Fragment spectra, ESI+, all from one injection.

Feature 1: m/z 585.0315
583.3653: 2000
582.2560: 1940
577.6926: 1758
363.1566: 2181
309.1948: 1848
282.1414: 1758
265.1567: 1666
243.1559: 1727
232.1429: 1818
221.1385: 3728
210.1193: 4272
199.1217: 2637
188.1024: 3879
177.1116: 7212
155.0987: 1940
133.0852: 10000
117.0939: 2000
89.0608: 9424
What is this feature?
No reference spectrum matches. Formula: undetermined. tR 233 s.

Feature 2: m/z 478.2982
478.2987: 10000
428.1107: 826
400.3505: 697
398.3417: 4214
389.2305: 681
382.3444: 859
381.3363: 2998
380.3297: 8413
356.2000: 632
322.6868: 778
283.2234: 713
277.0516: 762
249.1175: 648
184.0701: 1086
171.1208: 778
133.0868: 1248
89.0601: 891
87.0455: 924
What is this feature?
Ion formula probably C27H44NO4S+. tR 234 s.
Assigned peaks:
- 171.1208 C10H19S+
- 380.3297 C27H42N+ (H2O4S lost)
- 381.3363 C27H43N+•
- 382.3444 C27H44N+ (O4S lost)
- 389.2305 C27H33S+ (H11NO4 lost)
- 398.3417 C27H44NO+ (SO3 lost)
- 478.2987 C27H44NO4S+ precursor

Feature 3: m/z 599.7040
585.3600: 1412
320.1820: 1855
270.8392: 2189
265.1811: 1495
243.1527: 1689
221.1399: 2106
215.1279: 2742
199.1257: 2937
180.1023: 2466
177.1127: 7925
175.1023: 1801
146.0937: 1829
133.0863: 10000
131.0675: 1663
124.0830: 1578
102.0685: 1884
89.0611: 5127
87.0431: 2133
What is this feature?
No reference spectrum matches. Formula: undetermined. Low-mass fragments fit 133.0863 C6H13O3+, 87.0431 C4H7O2+. Commonly read as 133.0863 (polyethylene glycol unit), though other structures fit. tR 234 s.

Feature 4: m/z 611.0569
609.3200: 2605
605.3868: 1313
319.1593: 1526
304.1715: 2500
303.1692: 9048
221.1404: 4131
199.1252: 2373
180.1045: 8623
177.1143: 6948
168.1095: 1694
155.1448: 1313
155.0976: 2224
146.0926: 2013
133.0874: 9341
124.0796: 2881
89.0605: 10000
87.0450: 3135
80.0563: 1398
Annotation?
Ion formula probably C25H23BrF3N4O4S+. tR 234 s.
Assigned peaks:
- 146.0926 C5H12N3O2+
- 155.0976 C8H12FN2+
- 180.1045 C7H18NO2S+
Candidates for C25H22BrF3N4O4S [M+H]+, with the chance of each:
- Saprisartan, CCc1nc(C2CC2)c(C(N)=O)n1Cc1ccc2oc(-c3ccccc3NS(=O)(=O)C(F)(F)F)c(Br)c2c1: 0.25
- none of these: 0.75

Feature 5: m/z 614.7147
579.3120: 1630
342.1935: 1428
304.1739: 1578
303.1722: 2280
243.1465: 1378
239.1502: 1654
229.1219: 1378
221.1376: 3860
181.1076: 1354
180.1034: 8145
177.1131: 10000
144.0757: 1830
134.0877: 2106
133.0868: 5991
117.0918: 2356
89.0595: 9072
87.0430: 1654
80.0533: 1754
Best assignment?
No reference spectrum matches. Formula: undetermined. Low-mass fragments fit 144.0757 C5H10N3O2+, 117.0918 C6H13O2+, 89.0595 C4H9O2+, 87.0430 C4H7O2+. Commonly read as 89.0595 (polyethylene glycol unit), though other structures fit. tR 235 s.

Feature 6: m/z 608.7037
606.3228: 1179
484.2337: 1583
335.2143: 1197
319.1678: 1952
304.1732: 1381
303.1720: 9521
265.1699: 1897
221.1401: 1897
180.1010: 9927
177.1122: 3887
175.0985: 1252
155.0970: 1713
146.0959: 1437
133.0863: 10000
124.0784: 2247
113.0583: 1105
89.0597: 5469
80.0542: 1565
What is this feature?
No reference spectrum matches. Formula: undetermined. Low-mass fragments fit 146.0959 C10H12N+, 133.0863 C6H13O3+, 89.0597 C4H9O2+. Commonly read as 133.0863 (polyethylene glycol unit), 89.0597 (polyethylene glycol unit), though other structures fit. tR 235 s.

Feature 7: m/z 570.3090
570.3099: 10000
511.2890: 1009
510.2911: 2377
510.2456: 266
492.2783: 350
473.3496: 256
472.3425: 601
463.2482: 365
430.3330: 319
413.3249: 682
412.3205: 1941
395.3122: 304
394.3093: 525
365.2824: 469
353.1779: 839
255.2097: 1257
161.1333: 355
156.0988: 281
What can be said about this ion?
Ion C29H48NO8S+, likely [M+H]+ of C29H47NO8S; structure open. tR 236 s.
Assigned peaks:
- 255.2097 C19H27+
- 353.1779 C19H29O4S+
- 365.2824 C26H37O+
- 394.3093 C27H40NO+
- 395.3122 C24H43O4+
- 412.3205 C27H42NO2+
- 463.2482 C26H39O5S+
- 472.3425 C29H46NO4+ (H2O4S lost)
- 473.3496 C29H47NO4+•
- 492.2783 C27H42NO5S+ (C2H6O3 lost)
- 570.3099 C29H48NO8S+ precursor

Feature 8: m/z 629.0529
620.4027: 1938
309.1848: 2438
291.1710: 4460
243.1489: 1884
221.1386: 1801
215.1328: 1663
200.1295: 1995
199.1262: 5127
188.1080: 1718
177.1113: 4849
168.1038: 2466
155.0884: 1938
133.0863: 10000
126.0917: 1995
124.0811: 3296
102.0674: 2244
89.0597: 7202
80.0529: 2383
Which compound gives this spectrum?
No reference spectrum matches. Formula: undetermined. Low-mass fragments fit 133.0863 C6H13O3+, 126.0917 C7H12NO+, 89.0597 C4H9O2+. Commonly read as 133.0863 (polyethylene glycol unit), 89.0597 (polyethylene glycol unit), though other structures fit. tR 236 s.

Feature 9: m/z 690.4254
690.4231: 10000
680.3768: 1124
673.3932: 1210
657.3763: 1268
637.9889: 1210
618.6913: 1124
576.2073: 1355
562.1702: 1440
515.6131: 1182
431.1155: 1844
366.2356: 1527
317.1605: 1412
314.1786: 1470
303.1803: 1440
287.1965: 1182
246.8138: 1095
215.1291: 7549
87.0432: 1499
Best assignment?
The ion is C31H64NO15+. This scan alone may not settle the call. tR 238 s.

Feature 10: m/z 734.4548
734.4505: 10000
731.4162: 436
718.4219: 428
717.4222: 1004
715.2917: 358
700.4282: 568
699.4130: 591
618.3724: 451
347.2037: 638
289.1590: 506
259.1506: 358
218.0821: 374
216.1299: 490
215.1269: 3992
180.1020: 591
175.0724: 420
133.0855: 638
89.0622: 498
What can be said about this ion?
Ion C33H68NO16+, likely [M+NH4]+ of C33H64O16; structure open. This scan alone may not settle the call. tR 238 s.
Assigned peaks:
- 133.0855 C6H13O3+
- 180.1020 C10H14NO2+
- 215.1269 C11H19O4+
- 218.0821 C12H12NO3+
- 289.1590 C21H21O+
- 347.2037 C17H31O7+
- 699.4130 C33H63O15+ (H2O + NH3 lost)
- 717.4222 C33H65O16+ (NH3 lost)
- 718.4219 C32H64NO16+ (CH4 lost)
- 734.4505 C33H68NO16+ precursor
Candidates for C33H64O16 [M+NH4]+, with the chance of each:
- O=C(O)CCCCCCCC(=O)OCCOCCOCCOCCOCCOCCOCCOCCOCCOCCOCCOCCO (in silico): 0.16
- none of these: 0.84

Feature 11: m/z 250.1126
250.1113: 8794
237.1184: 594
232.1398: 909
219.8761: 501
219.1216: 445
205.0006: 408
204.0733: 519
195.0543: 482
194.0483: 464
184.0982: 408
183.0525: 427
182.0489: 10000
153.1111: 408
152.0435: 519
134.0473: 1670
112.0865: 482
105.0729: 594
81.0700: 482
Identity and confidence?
Ion formula probably C11H16N5S+. This scan alone may not settle the call. tR 238 s.
Assigned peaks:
- 81.0700 C6H9+
- 105.0729 C5H13S+
- 112.0865 C5H10N3+
- 182.0489 C6H8N5S+ (C5H8 lost)
- 194.0483 C7H8N5S+ (C4H8 lost)
- 250.1113 C11H16N5S+ precursor
Candidates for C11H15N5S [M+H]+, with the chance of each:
- N-(3-methylbut-2-enyl)-2-methylsulfanyl-7H-purin-6-amine, CSc1nc(NCC=C(C)C)c2[nH]cnc2n1: 0.17
- none of these: 0.83

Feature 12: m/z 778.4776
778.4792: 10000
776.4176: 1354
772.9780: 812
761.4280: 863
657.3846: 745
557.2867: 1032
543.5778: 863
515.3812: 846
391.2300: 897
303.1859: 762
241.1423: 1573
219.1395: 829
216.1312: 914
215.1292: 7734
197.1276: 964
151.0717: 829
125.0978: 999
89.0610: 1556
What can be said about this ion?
The ion is C35H72NO17+. This scan alone may not settle the call. tR 239 s.

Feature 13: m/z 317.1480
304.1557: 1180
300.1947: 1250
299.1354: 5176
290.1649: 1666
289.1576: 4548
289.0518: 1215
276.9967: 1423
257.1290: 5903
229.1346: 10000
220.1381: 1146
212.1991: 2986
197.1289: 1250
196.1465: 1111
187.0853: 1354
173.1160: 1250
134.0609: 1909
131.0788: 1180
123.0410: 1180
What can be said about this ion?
The ion is C17H21N2O4+. This scan alone may not settle the call. tR 241 s.

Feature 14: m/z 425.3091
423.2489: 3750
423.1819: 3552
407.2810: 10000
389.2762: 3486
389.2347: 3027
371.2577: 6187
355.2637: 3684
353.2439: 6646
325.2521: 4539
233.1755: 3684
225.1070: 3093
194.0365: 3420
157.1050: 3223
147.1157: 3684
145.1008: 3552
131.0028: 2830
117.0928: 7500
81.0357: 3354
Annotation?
Ion formula probably C21H45O8+. This scan alone may not settle the call. Much of the strong signal is not assigned to this ion. tR 242 s.

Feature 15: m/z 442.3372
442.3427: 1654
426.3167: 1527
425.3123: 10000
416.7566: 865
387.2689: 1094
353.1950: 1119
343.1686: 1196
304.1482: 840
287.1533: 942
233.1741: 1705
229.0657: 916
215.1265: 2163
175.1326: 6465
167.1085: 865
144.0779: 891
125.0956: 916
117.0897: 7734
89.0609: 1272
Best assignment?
Tentatively PPG (7), CC(O)COC(C)COC(C)COC(C)COC(C)COC(C)COC(C)CO (C21H44O8, [M+NH4]+). tR 243 s.
Assigned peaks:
- 125.0956 C8H13O+
- 175.1326 C9H19O3+
- 215.1265 C11H19O4+
- 233.1741 C12H25O4+
- 425.3123 C21H45O8+ (NH3 lost)
Candidates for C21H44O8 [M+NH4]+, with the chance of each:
- PPG (7), CC(O)COC(C)COC(C)COC(C)COC(C)COC(C)COC(C)CO: 0.52
- CC(O)COCC(C)OCC(C)OCC(C)OCC(C)OCC(C)OCC(C)O: 0.05
- none of these: 0.43

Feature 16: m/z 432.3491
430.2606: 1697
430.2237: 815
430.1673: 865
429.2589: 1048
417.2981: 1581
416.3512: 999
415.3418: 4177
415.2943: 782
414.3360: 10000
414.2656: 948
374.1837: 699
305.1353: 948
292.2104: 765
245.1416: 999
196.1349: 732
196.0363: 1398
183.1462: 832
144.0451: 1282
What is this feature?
Ion formula probably C27H46NO3+. tR 243 s.
Assigned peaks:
- 144.0451 C9H6NO+
- 414.3360 C27H44NO2+ (H2O lost)

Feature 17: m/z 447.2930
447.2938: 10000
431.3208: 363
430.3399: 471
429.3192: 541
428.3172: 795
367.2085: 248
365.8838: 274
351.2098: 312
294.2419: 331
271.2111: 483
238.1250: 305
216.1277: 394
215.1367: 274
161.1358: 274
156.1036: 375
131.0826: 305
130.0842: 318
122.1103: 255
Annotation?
Ion formula probably C21H44NaO8+. This ion alone may not settle the call. tR 244 s.

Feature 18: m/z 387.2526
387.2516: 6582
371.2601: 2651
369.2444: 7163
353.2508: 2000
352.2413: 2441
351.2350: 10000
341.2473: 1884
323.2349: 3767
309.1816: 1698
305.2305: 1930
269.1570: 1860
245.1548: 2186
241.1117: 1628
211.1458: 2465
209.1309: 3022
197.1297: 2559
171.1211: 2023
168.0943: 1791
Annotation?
The ion is C24H35O4+. This scan alone may not settle the call. tR 246 s.

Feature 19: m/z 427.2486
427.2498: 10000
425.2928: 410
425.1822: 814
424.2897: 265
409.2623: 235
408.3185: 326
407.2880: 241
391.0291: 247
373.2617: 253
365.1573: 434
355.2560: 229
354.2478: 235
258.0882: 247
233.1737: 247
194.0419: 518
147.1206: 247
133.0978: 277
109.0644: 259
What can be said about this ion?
Ion formula probably C26H35O5+. This scan alone may not settle the call. tR 246 s.

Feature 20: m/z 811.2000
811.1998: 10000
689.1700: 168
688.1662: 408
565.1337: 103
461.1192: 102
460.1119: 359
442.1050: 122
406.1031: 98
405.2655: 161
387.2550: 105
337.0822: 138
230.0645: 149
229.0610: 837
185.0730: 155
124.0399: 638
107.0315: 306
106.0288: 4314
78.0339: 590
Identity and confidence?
[M+H]+ of C42H30N6O12, probably inositol hexanicotinate, O=C(OC1C(OC(=O)c2cccnc2)C(OC(=O)c2cccnc2)C(OC(=O)c2cccnc2)C(OC(=O)c2cccnc2)C1OC(=O)c1cccnc1)c1cccnc1. tR 246 s.
Assigned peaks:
- 78.0339 C5H4N+ from *c1cccnc1
- 106.0288 C6H4NO+ from *C(=O)c1cccnc1
- 124.0399 C6H6NO2+ from *OC(=O)c1cccnc1
- 229.0610 C12H9N2O3+
- 811.1998 C42H31N6O12+ precursor
Candidates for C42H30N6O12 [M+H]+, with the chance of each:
- inositol hexanicotinate, O=C(OC1C(OC(=O)c2cccnc2)C(OC(=O)c2cccnc2)C(OC(=O)c2cccnc2)C(OC(=O)c2cccnc2)C1OC(=O)c1cccnc1)c1cccnc1: 0.81
- none of these: 0.19

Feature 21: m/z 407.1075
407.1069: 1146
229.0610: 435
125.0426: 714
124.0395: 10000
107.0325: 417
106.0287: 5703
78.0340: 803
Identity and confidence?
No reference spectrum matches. Formula: undetermined. Low-mass fragments fit 124.0395 C6H6NO2+, 78.0340 C5H4N+. tR 247 s.

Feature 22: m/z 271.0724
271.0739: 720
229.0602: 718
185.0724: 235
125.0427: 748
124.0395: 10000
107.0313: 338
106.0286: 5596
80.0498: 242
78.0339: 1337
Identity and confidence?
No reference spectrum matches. Formula candidates: C14H11N2O4+ 0.24. Low-mass fragments fit 124.0395 C6H6NO2+, 78.0339 C5H4N+. tR 247 s.

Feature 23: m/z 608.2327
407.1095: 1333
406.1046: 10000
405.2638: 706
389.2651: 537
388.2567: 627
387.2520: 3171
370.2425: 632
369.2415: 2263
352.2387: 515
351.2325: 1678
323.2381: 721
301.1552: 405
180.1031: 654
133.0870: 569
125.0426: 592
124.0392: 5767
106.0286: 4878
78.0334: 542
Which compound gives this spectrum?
Ion formula probably C29H38NO13+. tR 247 s.
Assigned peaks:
- 78.0334 C5H4N+
- 106.0286 C6H4NO+
- 124.0392 C6H6NO2+
- 323.2381 C23H31O+
- 351.2325 C24H31O2+
- 369.2415 C24H33O3+
- 387.2520 C24H35O4+
Candidates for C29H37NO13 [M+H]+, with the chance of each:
- CC(=O)OCC12C(OC(=O)c3cccnc3)CC3C(OC(C)=O)C1(OC3(C)C)C(C)(O)C(O)C(OC(C)=O)C2OC(C)=O: 0.13
- none of these: 0.87

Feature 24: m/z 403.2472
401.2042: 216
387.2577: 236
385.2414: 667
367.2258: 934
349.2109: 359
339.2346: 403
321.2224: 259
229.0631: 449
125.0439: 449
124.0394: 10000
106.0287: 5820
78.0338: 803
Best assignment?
The ion is C24H35O5+. This scan alone may not settle the call. Much of the strong signal is not assigned to this ion. tR 251 s.

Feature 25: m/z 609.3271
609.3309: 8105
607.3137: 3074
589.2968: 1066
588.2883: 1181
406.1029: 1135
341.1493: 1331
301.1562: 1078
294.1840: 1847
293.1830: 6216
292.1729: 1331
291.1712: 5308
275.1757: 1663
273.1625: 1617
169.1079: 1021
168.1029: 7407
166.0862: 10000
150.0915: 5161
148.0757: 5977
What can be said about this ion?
Ion C33H45N4O7+, likely [M+H]+ of C33H44N4O7; structure open. tR 252 s.
Assigned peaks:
- 148.0757 C9H10NO+
- 150.0915 C9H12NO+
- 166.0862 C9H12NO2+
- 273.1625 C21H21+
- 275.1757 C16H23N2O2+
- 291.1712 C16H23N2O3+
- 341.1493 C19H21N2O4+
- 406.1029 C23H18O7+•
- 609.3309 C33H45N4O7+ precursor

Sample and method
Organism or sample type: Homo sapiens
Acquired on: maXis
Study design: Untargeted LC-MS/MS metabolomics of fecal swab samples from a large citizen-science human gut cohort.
Material: feces
Extract: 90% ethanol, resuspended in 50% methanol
Clinical group: unhealthy (not otherwise specified)
Project: AmericanGut3K dataset
